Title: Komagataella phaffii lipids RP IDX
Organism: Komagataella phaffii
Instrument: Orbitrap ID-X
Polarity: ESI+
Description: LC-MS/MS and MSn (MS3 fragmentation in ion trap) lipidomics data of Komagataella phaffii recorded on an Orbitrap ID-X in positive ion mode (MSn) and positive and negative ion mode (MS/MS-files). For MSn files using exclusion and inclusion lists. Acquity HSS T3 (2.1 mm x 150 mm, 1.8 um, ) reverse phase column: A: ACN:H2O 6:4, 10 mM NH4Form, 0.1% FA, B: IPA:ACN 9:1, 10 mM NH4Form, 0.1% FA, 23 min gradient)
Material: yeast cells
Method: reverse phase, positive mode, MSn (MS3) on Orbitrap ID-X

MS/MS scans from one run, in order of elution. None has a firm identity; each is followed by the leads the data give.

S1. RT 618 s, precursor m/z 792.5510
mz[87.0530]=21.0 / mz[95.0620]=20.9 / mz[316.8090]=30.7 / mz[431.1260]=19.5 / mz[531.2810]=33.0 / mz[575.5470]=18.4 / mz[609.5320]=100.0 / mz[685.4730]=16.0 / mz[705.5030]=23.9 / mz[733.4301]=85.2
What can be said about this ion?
Best ion formula, uncertain: C43H80NNaO8P+. This ion alone may not settle the call.

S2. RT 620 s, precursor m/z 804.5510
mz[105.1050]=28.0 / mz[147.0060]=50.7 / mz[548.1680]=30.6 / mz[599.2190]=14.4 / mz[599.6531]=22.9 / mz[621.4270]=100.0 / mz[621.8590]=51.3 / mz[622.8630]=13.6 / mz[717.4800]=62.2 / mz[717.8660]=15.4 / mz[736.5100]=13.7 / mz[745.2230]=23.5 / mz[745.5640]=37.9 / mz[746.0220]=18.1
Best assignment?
Best ion formula, uncertain: C44H80NNaO8P+. This scan alone may not settle the call.

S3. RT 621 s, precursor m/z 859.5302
mz[123.1166]=2.9 / mz[125.1635]=2.8 / mz[144.9002]=3.3 / mz[147.0954]=5.5 / mz[147.1022]=8.6 <C7H15O3+> / mz[147.1091]=9.6 / mz[147.1164]=6.1 <C11H15+> / mz[203.0522]=8.4 <C6H12NaO6+> / mz[223.0281]=3.6 / mz[265.0064]=4.8 / mz[283.0186]=100.0 <C6H13NaO9P+> / mz[452.7333]=4.2 / mz[533.1609]=4.6 / mz[577.5186]=15.6 <C37H69O4+>
Best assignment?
Best ion formula, uncertain: C43H81NaO13P+.

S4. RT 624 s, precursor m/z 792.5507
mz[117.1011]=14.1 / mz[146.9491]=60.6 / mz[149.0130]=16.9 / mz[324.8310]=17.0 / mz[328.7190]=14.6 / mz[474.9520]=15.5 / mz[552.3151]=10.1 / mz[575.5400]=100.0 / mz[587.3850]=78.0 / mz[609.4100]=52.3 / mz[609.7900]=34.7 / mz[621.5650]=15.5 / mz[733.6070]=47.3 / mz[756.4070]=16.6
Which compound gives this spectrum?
Best ion formula, uncertain: C43H80NNaO8P+. This ion alone may not settle the call.

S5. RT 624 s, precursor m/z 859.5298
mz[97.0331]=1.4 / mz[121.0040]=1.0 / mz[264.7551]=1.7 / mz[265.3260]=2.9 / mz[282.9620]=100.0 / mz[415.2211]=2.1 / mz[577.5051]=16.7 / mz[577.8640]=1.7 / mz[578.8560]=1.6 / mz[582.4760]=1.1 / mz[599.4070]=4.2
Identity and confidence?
Best ion formula, uncertain: C43H81NaO13P+. This scan alone may not settle the call.

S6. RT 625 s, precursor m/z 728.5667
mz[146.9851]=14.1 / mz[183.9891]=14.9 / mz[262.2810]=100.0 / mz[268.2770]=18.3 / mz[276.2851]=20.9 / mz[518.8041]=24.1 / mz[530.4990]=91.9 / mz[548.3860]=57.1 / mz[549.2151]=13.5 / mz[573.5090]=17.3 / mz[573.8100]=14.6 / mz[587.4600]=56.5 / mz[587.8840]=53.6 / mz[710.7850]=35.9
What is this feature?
Best ion formula, uncertain: C41H78NO9+. Some main peaks are unassigned, so the spectrum may be mixed.

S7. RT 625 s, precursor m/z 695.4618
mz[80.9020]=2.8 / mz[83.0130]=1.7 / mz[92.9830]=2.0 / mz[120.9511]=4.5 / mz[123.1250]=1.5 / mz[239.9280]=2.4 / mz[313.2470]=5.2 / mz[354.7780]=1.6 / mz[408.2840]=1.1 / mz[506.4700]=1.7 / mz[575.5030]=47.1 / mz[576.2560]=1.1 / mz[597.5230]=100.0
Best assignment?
Best ion formula, uncertain: C37H69NaO8P+.

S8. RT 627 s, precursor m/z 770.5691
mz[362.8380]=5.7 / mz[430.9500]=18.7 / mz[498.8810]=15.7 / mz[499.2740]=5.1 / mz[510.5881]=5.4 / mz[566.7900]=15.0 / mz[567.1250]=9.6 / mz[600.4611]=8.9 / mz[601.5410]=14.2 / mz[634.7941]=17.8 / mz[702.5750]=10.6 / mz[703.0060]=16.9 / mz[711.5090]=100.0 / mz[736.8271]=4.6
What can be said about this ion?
Best ion formula, uncertain: C43H81NO8P+. Some main peaks are unassigned, so the spectrum may be mixed.

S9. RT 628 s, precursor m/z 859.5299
mz[95.0800]=2.1 / mz[120.9850]=1.4 / mz[164.8080]=1.1 / mz[203.0340]=1.6 / mz[215.0731]=4.3 / mz[221.2500]=3.7 / mz[283.0050]=100.0 / mz[312.3560]=3.4 / mz[402.8670]=1.5 / mz[577.6380]=24.4 / mz[599.5751]=12.0 <C41H75O2+> / mz[774.6110]=2.8 / mz[859.5261]=80.8 <precursor>
Identity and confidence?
Ion C43H81NaO13P+, likely [M+Na]+ of C43H81O13P; structure open. This scan alone may not settle the call.

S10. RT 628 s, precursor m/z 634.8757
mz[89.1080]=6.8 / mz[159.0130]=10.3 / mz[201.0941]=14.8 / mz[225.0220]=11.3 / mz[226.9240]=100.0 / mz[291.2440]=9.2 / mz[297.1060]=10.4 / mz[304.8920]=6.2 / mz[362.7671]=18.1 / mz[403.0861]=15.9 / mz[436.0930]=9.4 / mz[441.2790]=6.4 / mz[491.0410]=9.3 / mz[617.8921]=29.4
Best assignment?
Reads as inorganic or metal-containing ion. This scan alone may not settle the call.

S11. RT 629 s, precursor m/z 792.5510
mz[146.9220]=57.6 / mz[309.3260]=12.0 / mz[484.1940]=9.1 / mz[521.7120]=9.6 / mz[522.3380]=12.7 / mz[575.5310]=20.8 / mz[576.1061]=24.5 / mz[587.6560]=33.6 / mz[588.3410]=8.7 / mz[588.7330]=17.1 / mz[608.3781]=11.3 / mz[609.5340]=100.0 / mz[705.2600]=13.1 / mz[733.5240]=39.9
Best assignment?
Best ion formula, uncertain: C43H80NNaO8P+. This ion alone may not settle the call.

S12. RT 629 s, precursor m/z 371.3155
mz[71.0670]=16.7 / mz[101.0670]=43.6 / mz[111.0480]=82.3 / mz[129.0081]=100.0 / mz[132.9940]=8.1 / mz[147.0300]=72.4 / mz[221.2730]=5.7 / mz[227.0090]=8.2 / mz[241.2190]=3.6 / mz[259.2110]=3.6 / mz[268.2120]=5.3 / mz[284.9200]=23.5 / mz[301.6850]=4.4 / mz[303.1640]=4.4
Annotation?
The ion is C22H43O4+. This scan alone may not settle the call. Some main peaks are unassigned, so the spectrum may be mixed.

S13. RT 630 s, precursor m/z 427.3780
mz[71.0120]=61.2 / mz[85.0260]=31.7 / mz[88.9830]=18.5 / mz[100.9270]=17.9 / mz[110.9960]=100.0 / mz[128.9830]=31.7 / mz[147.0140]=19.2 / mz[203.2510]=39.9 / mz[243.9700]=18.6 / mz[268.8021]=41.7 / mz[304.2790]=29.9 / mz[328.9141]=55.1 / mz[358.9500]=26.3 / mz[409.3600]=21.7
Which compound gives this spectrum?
Best ion formula, uncertain: C26H51O4+. This scan alone may not settle the call. Some main peaks are unassigned, so the spectrum may be mixed.

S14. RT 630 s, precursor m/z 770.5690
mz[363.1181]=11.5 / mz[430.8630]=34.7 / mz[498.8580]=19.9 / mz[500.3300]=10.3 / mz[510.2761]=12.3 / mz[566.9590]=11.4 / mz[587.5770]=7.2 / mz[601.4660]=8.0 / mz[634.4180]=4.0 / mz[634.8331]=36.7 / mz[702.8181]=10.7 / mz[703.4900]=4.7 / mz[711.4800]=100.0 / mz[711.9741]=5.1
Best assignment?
Best ion formula, uncertain: C43H81NO8P+. Some main peaks are unassigned, so the spectrum may be mixed.

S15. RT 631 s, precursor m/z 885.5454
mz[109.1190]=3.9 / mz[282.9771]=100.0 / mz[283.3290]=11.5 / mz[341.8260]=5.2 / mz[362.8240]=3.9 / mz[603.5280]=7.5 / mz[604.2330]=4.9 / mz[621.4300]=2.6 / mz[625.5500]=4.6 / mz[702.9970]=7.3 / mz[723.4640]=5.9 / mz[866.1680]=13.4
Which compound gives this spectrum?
A weak lead: PI 36:2, C45H83O13P, [M+Na]+. This ion alone may not settle the call.

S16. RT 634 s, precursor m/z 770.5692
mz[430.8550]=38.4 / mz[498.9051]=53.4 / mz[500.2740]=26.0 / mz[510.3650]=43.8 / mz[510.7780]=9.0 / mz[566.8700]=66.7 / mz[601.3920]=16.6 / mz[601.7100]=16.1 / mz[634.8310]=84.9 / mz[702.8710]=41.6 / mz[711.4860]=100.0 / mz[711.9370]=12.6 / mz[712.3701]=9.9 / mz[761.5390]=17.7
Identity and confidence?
Best ion formula, uncertain: C43H81NO8P+. Some main peaks are unassigned, so the spectrum may be mixed.

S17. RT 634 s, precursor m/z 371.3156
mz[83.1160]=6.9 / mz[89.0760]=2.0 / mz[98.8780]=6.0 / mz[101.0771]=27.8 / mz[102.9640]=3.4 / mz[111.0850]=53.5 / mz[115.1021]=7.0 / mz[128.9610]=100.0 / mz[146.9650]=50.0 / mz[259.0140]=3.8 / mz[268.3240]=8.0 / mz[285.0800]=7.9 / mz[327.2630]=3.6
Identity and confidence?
The ion is C22H43O4+. This scan alone may not settle the call. Some main peaks are unassigned, so the spectrum may be mixed.

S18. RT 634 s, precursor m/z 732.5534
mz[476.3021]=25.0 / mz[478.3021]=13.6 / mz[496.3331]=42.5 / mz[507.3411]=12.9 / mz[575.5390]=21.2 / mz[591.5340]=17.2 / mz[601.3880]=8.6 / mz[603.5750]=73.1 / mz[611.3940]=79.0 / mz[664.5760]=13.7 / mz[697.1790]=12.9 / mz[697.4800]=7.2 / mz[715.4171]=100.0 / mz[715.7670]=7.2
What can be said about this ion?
Best ion formula, uncertain: C40H79NO8P+. Some main peaks are unassigned, so the spectrum may be mixed.

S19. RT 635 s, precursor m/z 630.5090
mz[80.9860]=5.5 / mz[109.0810]=5.9 / mz[121.1020]=5.0 / mz[133.1290]=3.9 / mz[135.1281]=4.2 / mz[149.1320]=6.6 <C11H17+> / mz[173.1010]=3.5 / mz[243.1991]=5.5 / mz[259.2530]=3.8 / mz[261.1820]=14.0 / mz[335.3180]=100.0 / mz[337.2361]=5.9 <C20H33O4+> / mz[595.4771]=29.4 / mz[613.4670]=16.6
What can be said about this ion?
Best ion formula, uncertain: C39H68NO5+. Class: Glycerolipids. This scan alone may not settle the call.

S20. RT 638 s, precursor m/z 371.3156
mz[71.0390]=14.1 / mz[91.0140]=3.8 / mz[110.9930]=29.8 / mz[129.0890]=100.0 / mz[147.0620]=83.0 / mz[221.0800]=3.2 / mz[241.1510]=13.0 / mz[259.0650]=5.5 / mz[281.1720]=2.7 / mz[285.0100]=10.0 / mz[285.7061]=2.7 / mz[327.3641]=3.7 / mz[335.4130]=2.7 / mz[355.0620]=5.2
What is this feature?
The ion is C22H43O4+. This scan alone may not settle the call. Some main peaks are unassigned, so the spectrum may be mixed.

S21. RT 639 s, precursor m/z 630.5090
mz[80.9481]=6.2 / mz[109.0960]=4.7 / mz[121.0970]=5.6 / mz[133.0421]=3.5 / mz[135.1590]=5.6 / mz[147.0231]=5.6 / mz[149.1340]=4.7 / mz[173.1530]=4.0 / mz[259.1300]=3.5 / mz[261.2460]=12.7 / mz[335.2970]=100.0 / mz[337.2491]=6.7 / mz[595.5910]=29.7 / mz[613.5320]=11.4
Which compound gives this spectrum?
Best ion formula, uncertain: C39H68NO5+. This scan alone may not settle the call.

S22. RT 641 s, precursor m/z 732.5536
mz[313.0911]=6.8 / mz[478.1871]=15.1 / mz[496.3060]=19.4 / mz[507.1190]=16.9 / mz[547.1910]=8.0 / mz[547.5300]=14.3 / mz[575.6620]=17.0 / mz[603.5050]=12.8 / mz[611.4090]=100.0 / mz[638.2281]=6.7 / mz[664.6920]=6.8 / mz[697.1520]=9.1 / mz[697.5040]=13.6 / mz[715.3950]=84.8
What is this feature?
Best ion formula, uncertain: C40H79NO8P+. Some main peaks are unassigned, so the spectrum may be mixed.

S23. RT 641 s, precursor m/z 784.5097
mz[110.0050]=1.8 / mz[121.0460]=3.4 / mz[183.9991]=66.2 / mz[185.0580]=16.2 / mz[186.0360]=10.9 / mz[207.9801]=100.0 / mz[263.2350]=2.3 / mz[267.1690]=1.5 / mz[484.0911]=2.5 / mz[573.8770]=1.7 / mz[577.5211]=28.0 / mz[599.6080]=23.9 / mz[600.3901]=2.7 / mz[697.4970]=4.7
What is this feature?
Best ion formula, uncertain: C40H76NNaO10P+. This ion alone may not settle the call.

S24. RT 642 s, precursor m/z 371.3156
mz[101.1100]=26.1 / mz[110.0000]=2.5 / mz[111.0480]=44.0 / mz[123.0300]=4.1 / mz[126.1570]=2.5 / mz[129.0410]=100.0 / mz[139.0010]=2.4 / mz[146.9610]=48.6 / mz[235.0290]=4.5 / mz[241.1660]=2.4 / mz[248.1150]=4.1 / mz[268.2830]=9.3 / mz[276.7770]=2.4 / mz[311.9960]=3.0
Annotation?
The ion is C22H43O4+. This scan alone may not settle the call. Some main peaks are unassigned, so the spectrum may be mixed.

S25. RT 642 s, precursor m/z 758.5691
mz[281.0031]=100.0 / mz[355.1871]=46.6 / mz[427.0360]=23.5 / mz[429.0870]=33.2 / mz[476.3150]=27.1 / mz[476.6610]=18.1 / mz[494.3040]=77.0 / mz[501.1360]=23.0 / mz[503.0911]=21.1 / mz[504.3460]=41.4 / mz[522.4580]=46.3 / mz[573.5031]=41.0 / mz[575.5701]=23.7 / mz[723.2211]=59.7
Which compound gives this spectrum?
Best ion formula, uncertain: C42H81NO8P+. This scan alone may not settle the call.

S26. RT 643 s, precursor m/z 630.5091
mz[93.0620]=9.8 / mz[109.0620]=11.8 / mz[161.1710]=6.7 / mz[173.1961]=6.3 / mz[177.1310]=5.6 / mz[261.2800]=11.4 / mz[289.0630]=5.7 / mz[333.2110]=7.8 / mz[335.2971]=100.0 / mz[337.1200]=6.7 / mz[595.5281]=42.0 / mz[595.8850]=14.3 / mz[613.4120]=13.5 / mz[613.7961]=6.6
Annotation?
Best ion formula, uncertain: C39H68NO5+. This scan alone may not settle the call.

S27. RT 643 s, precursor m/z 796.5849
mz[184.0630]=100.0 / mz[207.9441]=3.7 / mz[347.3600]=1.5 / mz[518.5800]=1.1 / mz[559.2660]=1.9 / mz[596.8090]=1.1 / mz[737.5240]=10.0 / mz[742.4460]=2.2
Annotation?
Best ion formula, uncertain: C45H83NO8P+.

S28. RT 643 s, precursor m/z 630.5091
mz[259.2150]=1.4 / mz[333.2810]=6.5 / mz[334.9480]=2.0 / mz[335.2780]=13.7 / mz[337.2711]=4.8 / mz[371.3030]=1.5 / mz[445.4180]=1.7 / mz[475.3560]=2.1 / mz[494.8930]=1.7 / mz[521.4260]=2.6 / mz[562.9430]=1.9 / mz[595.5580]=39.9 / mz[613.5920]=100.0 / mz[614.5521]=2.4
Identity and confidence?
Best ion formula, uncertain: C39H68NO5+. This scan alone may not settle the call. Some main peaks are unassigned, so the spectrum may be mixed.

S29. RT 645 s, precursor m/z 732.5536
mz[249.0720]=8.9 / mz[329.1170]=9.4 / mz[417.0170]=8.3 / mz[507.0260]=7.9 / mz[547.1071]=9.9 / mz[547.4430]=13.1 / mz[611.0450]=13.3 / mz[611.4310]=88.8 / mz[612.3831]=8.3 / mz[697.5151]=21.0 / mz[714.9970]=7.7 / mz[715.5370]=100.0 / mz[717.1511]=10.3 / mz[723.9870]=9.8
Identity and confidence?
Best ion formula, uncertain: C40H79NO8P+.
